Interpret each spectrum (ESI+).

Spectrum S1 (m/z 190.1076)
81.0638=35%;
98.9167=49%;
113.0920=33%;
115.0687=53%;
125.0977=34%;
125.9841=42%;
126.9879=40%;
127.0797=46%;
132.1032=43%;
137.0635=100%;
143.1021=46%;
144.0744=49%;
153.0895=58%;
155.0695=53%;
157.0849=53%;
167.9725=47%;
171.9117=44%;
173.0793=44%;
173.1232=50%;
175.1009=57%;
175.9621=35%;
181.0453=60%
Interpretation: Losses from the precursor: H2O + NH3 to 155.0695. Composition C8H16NO4+; not identified further. Much of the strong signal is not assigned to this ion. RT = 1.6 min

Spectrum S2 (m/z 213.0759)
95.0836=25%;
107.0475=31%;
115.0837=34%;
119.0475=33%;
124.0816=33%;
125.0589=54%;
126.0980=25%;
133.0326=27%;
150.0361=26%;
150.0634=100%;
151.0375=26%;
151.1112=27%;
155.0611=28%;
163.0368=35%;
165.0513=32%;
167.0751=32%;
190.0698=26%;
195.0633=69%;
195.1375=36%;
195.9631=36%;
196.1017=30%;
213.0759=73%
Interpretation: Best ion formula, uncertain: C10H13O5+. Much of the strong signal is not assigned to this ion. RT = 1.4 min

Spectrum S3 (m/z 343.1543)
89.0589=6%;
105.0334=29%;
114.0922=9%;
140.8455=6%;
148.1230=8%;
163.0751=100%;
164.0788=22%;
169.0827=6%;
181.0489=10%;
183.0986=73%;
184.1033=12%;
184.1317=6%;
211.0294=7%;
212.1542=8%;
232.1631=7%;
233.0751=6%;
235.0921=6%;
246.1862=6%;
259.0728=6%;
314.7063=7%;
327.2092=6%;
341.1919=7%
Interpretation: Main product ions: 163.0751 C10H11O2+, 105.0334 C7H5O+. Tentatively Di(propylene glycol) dibenzoate, CC(COCC(C)OC(=O)c1ccccc1)OC(=O)c1ccccc1 (C20H22O5, [M+H]+). Class: Benzene and substituted derivatives. Confidence 0.53. RT = 1.5 min.
Ranked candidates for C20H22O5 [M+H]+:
  Di(propylene glycol) dibenzoate, CC(COCC(C)OC(=O)c1ccccc1)OC(=O)c1ccccc1 53%
  2-(2-benzoyloxypropoxy)propyl benzoate, CC(COC(=O)c1ccccc1)OCC(C)OC(=O)c1ccccc1 9%
  3-(3-benzoyloxypropoxy)propyl benzoate, O=C(OCCCOCCCOC(=O)c1ccccc1)c1ccccc1 8%
  other 30%

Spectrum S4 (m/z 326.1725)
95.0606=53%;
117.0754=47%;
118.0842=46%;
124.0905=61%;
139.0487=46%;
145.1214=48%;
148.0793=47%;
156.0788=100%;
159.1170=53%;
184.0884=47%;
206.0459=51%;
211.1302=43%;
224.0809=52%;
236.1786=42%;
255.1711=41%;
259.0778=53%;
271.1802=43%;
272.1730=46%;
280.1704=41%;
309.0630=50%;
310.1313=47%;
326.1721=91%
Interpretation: Small ions: 159.1170 C12H15+, 95.0606 C5H7N2+. RT = 1.6 min

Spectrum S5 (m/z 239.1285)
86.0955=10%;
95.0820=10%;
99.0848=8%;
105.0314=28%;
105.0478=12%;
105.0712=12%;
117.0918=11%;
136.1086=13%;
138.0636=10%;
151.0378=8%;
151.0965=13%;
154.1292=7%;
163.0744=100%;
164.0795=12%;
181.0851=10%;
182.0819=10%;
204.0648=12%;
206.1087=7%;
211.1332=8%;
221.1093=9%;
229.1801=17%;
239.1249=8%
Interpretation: Small ions: 117.0918 C6H13O2+, 86.0955 C5H12N+. RT = 1.1 min

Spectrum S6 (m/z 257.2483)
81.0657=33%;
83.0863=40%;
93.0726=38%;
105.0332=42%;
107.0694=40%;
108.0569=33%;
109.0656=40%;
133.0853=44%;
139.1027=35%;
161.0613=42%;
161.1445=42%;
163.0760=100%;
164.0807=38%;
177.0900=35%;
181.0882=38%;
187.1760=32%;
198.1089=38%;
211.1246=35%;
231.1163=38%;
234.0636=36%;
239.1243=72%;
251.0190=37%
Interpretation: Best ion formula, uncertain: C16H33O2+. Much of the strong signal is not assigned to this ion. RT = 1.4 min

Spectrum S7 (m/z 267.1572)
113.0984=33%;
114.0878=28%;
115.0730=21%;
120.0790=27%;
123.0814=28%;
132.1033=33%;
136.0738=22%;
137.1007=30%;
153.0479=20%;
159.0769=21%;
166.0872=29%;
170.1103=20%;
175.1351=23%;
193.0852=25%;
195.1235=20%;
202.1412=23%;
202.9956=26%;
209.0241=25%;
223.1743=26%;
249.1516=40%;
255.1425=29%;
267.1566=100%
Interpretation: Unassigned. RT = 1.2 min

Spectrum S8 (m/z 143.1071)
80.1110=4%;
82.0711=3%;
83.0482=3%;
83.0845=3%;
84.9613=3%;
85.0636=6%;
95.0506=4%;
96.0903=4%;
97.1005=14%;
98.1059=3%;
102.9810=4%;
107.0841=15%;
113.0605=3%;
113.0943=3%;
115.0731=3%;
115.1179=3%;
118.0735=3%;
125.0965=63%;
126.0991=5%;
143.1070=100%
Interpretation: Losses from the precursor: H2O to 125.0965, CH2O2 to 97.1005. Composition C8H15O2+; not identified further. A better scan would help confirm this. Confidence 0.98. RT = 1.4 min.
Ranked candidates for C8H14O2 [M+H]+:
  CCCC1CCCC(=O)O1 17%
  4,6-dimethyloxepan-2-one, CC1COC(=O)CC(C)C1 8%
  5,7-dimethyloxepan-2-one, CC1CCC(=O)OC(C)C1 7%
  gamma-Octanolactone, CCCCC1CCC(=O)O1 4%
  5-(2-methylpropyl)oxolan-2-one, CC(C)CC1CCC(=O)O1 3%
  other 61%

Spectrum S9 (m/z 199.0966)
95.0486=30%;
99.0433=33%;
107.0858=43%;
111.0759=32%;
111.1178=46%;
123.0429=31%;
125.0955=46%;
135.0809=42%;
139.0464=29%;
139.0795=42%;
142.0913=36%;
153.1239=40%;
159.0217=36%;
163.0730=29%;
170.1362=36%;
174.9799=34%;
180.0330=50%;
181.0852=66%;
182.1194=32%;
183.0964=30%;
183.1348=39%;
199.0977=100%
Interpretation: Losses from the precursor: H2O to 181.0852, CH2O2 + H2O to 135.0809, C2H2O3 to 125.0955. Composition C10H15O4+; not identified further. RT = 1.6 min

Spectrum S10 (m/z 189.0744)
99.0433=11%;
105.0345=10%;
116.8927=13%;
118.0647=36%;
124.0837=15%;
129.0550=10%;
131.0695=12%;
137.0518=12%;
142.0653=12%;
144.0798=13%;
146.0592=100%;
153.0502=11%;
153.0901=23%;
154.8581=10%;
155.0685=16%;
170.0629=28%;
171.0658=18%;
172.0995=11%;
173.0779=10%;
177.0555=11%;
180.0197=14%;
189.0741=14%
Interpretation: Small ions: 129.0550 C6H9O3+. RT = 1.3 min

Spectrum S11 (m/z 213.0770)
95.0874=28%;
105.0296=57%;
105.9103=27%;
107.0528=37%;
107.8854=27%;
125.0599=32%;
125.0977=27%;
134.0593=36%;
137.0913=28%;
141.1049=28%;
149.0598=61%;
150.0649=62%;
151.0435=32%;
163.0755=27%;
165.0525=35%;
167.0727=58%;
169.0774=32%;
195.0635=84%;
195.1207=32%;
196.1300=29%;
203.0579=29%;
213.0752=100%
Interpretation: Losses from the precursor: CH2O2 + H2O to 149.0598. Best ion formula, uncertain: C10H13O5+. Much of the strong signal is not assigned to this ion. RT = 1.4 min

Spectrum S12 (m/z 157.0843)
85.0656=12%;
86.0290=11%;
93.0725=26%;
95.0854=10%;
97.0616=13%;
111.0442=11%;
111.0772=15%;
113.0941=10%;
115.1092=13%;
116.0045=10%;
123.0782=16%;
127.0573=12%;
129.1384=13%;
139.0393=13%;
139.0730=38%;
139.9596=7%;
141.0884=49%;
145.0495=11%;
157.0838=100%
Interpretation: Losses from the precursor: H2O to 139.0730, CO2 to 113.0941. Best ion formula, uncertain: C6H14NaO3+. A better scan would help confirm this. RT = 1.5 min

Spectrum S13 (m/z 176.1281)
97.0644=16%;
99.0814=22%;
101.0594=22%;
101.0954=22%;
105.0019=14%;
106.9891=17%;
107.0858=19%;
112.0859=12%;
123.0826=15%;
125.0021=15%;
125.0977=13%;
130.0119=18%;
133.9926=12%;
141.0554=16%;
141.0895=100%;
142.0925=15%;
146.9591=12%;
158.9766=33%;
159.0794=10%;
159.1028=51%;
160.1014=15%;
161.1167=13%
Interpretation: Losses from the precursor: H2O + NH3 to 141.0895, C2H5NO2 to 101.0954. Fragments: 101.0954 C6H13O+, 101.0594 C5H9O2+, 99.0814 C6H11O+, 97.0644 C6H9O+. Composition C8H18NO3+; not identified further. RT = 1.6 min

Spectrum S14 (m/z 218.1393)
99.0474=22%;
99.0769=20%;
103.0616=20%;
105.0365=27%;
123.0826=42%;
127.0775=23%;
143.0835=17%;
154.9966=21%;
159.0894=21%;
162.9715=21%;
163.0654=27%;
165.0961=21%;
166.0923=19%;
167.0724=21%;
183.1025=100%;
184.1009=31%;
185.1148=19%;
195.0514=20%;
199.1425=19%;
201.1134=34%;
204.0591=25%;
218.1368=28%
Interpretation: Losses from the precursor: NH3 to 201.1134, H2O + NH3 to 183.1025. Composition C10H20NO4+; not identified further. Much of the strong signal is not assigned to this ion. RT = 1.2 min

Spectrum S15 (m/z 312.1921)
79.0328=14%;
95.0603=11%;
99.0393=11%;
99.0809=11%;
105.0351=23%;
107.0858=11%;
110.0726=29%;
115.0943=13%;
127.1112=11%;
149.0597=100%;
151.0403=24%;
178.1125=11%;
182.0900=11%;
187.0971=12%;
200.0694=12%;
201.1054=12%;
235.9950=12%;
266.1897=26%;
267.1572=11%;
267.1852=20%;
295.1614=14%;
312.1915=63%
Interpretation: Best ion formula, uncertain: C15H26N3O4+. RT = 1.2 min

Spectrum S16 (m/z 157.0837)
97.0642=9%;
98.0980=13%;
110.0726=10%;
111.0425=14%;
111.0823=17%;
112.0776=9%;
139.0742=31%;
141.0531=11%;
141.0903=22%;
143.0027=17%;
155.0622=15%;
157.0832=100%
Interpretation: Losses from the precursor: C2H6O to 111.0425. Fragment formulas: 141.0531 C5H10NaO3+, 111.0425 C4H8NaO2+, 97.0642 C6H9O+. Best ion formula, uncertain: C6H14NaO3+. RT = 1.4 min

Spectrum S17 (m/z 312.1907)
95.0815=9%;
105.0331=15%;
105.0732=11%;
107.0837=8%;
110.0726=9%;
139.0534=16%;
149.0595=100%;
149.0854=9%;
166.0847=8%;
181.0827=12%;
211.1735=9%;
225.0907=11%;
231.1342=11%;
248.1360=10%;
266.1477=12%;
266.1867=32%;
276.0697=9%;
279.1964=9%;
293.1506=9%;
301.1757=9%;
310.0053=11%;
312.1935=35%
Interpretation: Losses from the precursor: C2H6O to 266.1477. RT = 1.2 min

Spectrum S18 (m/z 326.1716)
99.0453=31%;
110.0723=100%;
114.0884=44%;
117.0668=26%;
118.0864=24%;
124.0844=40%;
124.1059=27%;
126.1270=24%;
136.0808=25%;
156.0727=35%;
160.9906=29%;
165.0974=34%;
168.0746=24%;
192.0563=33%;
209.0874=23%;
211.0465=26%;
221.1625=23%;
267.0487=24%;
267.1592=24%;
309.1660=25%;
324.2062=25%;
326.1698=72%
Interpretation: Small ions: 126.1270 C8H16N+, 118.0864 C5H12NO2+. RT = 1.6 min

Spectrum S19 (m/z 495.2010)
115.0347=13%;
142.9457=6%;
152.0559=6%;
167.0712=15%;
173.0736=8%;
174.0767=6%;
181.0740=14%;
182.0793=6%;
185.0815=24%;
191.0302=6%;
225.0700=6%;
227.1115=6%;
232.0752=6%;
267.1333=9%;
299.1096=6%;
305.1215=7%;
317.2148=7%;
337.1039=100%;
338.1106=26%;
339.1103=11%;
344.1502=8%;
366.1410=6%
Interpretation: Small ions: 167.0712 C9H11O3+. RT = 1.7 min

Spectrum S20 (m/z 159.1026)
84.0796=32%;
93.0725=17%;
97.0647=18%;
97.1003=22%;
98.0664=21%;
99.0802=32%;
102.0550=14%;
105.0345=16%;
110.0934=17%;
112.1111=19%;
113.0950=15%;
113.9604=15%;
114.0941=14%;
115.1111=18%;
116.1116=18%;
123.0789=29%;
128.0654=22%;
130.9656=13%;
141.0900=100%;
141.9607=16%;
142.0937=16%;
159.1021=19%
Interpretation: Losses from the precursor: C2H4O2 to 99.0802. Small ions: 97.1003 C7H13+. RT = 1.5 min

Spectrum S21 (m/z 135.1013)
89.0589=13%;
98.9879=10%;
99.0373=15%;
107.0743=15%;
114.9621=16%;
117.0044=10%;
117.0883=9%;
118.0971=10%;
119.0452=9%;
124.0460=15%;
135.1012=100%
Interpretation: Losses from the precursor: C2H6O to 89.0589. Composition C6H15O3+; not identified further. A better scan would help confirm this. RT = 1.2 min

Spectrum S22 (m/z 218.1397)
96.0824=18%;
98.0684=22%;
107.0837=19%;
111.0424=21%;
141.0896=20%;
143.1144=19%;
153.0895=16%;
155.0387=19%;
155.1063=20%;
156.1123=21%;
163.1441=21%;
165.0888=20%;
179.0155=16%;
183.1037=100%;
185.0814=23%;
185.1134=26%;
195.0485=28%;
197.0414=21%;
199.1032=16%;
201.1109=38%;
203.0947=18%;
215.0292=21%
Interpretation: Best ion formula, uncertain: C10H20NO4+. Much of the strong signal is not assigned to this ion. RT = 1.2 min

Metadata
Organism: Homo sapiens
MS platform: maXis
Preparation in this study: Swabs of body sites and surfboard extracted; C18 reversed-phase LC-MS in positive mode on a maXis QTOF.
Material: skin swab: Nose
Method: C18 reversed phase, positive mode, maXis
Data set: Surferbiome Ireland
Tags: surfer, american gut
